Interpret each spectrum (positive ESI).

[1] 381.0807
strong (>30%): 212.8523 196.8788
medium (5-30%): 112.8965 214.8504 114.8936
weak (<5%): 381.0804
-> Likely inorganic or metal-containing ion. Retention time: 15 s.

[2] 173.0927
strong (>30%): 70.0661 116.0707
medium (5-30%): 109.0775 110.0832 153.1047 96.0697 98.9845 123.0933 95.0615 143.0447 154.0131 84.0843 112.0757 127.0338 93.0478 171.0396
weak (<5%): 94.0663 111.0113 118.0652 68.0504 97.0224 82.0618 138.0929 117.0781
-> Tentatively Glycyl-L-proline, NCC(=O)N1CCCC1C(=O)O or a related isomer (C7H12N2O3, [M+H]+). Likely class: Carboxylic acids and derivatives. Retention time: 19 s.
Fragment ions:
  68.0504 C4H6N+
  70.0661 C4H8N+
  94.0663 C6H8N+
  95.0615 C5H7N2+
  109.0775 C6H9N2+
  112.0757 C6H10NO+
  116.0707 C5H10NO2+
  143.0447 C5H7N2O3+
Ranked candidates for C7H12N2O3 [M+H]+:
  Glycyl-L-proline, NCC(=O)N1CCCC1C(=O)O: 0.67
  not listed: 0.33

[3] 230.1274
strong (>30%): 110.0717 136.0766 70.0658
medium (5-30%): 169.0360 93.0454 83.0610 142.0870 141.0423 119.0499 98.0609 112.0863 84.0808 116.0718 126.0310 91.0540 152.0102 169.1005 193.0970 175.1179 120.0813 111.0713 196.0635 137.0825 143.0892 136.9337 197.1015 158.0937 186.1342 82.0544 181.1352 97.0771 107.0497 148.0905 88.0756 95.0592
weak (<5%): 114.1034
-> Small ions: 97.0771 C5H9N2+, 88.0756 C4H10NO+, 84.0808 C5H10N+, 83.0610 C4H7N2+, 70.0658 C4H8N+. Possible markers: 70.0658 (proline immonium). Retention time: 21 s.

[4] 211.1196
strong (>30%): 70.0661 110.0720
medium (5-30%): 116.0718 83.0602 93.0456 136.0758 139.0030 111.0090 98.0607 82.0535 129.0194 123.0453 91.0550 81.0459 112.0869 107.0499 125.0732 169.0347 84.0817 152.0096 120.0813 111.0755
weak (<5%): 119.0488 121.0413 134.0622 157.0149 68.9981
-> Best ion formula, uncertain: C9H15N4O2+. The call may need more than this one scan. Retention time: 21 s.
Fragment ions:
  68.9981 C3HO2+
  70.0661 C4H8N+
  81.0459 C4H5N2+
  83.0602 C4H7N2+
  84.0817 C5H10N+
  91.0550 C7H7+
  93.0456 C5H5N2+
  98.0607 C5H8NO+
  107.0499 C7H7O+
  110.0720 C5H8N3+
  112.0869 C5H10N3+
  116.0718 C5H10NO2+
  120.0813 C8H10N+
  121.0413 C6H5N2O+
  123.0453 C7H7O2+
  125.0732 C6H9N2O+
  134.0622 C8H8NO+
  136.0758 C8H10NO+

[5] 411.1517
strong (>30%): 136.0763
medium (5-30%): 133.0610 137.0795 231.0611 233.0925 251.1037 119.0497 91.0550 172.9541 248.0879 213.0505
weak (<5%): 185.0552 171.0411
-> Tentatively Tyr-Asp-Asn, NC(=O)CC(NC(=O)C(CC(=O)O)NC(=O)C(N)Cc1ccc(O)cc1)C(=O)O or a related isomer (C17H22N4O8, [M+H]+). Likely class: Polypeptides. Retention time: 23 s.
Fragment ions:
  91.0550 C7H7+
  119.0497 C8H7O+
  133.0610 C4H9N2O3+
  136.0763 C8H10NO+
  171.0411 C6H7N2O4+
  185.0552 C7H9N2O4+
  213.0505 C8H9N2O5+
  231.0611 C8H11N2O6+
  233.0925 C12H13N2O3+
  248.0879 C8H14N3O6+
  251.1037 C12H15N2O4+
Ranked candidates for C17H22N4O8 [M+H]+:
  Tyr-Asp-Asn, NC(=O)CC(NC(=O)C(CC(=O)O)NC(=O)C(N)Cc1ccc(O)cc1)C(=O)O: 0.63
  not listed: 0.37

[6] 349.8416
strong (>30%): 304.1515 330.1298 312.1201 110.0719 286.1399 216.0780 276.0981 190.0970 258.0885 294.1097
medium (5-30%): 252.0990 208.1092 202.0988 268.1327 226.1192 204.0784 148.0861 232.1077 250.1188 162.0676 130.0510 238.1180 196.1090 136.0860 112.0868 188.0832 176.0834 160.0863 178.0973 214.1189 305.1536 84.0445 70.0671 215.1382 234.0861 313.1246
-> Small ions: 70.0671 C4H8N+. Retention time: 35 s.

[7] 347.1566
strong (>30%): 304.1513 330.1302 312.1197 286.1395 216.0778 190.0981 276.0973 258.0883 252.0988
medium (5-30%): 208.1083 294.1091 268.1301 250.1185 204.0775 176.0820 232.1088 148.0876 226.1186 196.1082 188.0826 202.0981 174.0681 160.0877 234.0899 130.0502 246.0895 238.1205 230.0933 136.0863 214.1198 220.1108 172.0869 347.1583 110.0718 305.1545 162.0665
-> Losses from the precursor: NH3 to 330.1302, H2O + NH3 to 312.1197, HNCO to 304.1513. Retention time: 36 s.

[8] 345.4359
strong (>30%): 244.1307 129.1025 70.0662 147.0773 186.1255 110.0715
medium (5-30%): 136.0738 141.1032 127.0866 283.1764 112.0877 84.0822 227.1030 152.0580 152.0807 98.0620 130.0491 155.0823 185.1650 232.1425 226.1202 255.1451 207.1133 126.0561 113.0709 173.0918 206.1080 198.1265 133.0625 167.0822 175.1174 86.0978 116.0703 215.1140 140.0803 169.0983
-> Small ions: 116.0703 C5H10NO2+, 98.0620 C5H8NO+, 86.0978 C5H12N+, 84.0822 C5H10N+, 70.0662 C4H8N+. Possible markers: 84.0822 (lysine or pipecolate immonium), 70.0662 (proline immonium). Retention time: 47 s.

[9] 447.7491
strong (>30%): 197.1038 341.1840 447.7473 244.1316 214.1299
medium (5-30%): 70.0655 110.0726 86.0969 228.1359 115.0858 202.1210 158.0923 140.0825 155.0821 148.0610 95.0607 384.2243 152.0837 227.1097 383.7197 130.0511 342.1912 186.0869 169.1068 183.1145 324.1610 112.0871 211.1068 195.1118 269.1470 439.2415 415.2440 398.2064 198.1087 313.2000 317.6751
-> Small ions: 115.0858 C5H11N2O+, 86.0969 C5H12N+, 70.0655 C4H8N+. Possible markers: 86.0969 (leucine or isoleucine immonium), 70.0655 (proline immonium). Retention time: 53 s.

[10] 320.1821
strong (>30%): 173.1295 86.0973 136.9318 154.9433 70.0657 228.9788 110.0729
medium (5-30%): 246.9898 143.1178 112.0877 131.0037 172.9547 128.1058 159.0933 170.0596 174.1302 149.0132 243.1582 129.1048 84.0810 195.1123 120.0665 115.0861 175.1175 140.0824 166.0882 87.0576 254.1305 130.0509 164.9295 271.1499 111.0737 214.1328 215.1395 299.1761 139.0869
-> Small ions: 115.0861 C5H11N2O+, 86.0973 C5H12N+, 84.0810 C5H10N+, 70.0657 C4H8N+. Possible markers: 86.0973 (leucine or isoleucine immonium), 70.0657 (proline immonium). Retention time: 57 s.

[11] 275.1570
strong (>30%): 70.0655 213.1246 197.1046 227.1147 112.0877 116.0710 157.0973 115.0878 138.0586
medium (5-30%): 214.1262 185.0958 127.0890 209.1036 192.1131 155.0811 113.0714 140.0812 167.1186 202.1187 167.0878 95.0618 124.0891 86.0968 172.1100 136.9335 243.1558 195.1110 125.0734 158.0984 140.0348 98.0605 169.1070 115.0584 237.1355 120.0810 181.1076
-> Small ions: 115.0878 C5H11N2O+, 95.0618 C5H7N2+, 86.0968 C5H12N+, 70.0655 C4H8N+. Possible markers: 70.0655 (proline immonium). Retention time: 66 s.

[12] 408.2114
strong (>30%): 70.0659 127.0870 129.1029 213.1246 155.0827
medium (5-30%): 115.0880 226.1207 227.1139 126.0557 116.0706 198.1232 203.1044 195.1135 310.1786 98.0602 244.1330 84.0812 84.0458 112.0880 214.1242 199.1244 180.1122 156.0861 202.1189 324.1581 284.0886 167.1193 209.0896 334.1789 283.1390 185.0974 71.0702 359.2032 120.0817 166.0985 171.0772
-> Small ions: 120.0817 C8H10N+, 116.0706 C5H10NO2+, 115.0880 C5H11N2O+, 84.0812 C5H10N+, 84.0458 C4H6NO+, 70.0659 C4H8N+. Possible markers: 70.0659 (proline immonium). Retention time: 72 s.

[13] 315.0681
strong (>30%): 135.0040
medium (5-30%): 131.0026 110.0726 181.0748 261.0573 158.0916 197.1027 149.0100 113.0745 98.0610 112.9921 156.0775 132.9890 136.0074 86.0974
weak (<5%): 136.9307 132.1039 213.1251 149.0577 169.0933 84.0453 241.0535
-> Formula candidates: C12H16ClN4O2S+ (score 0.13, explains 89%). Losses from the precursor: C6H12O6 to 135.0040. Small ions: 86.0974 C5H12N+. Retention time: 81 s.

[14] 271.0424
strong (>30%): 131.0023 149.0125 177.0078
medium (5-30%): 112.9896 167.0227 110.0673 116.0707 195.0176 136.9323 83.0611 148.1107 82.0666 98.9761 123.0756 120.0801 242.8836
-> Small ions: 82.0666 C5H8N+. Retention time: 83 s.

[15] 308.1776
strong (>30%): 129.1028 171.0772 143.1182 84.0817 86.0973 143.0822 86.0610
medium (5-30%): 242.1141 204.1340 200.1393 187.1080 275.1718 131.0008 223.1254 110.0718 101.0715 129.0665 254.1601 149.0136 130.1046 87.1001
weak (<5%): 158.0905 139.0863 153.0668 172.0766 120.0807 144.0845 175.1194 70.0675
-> Small ions: 101.0715 C4H9N2O+, 86.0973 C5H12N+, 86.0610 C4H8NO+, 84.0817 C5H10N+. Possible markers: 86.0973 (leucine or isoleucine immonium), 84.0817 (lysine or pipecolate immonium). Retention time: 87 s.

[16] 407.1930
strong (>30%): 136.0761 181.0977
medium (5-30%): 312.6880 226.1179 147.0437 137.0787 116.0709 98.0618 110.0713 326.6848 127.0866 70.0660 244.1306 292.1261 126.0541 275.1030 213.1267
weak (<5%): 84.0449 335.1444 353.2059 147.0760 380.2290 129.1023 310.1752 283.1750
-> Tentatively Tyr-Gln-Pro, NC(=O)CCC(NC(=O)C(N)Cc1ccc(O)cc1)C(=O)N1CCCC1C(=O)O or a related isomer (C19H26N4O6, [M+H]+). Likely class: Carboxylic acids and derivatives. Retention time: 109 s.
Fragment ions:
  70.0660 C4H8N+
  84.0449 C4H6NO+
  98.0618 C5H8NO+
  110.0713 C5H8N3+
  116.0709 C5H10NO2+
  127.0866 C6H11N2O+
  136.0761 C8H10NO+
  147.0760 C5H11N2O3+
  181.0977 C9H13N2O2+
  244.1306 C10H18N3O4+
  310.1752 C15H24N3O4+
Ranked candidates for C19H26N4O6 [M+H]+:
  Tyr-Gln-Pro, NC(=O)CCC(NC(=O)C(N)Cc1ccc(O)cc1)C(=O)N1CCCC1C(=O)O: 0.54
  not listed: 0.46

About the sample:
Source: Homo sapiens
Instrument: maXis
This injection: time: time point 4; material: saliva; extract: methanol
Project: SEED - Saliva Metabolomics
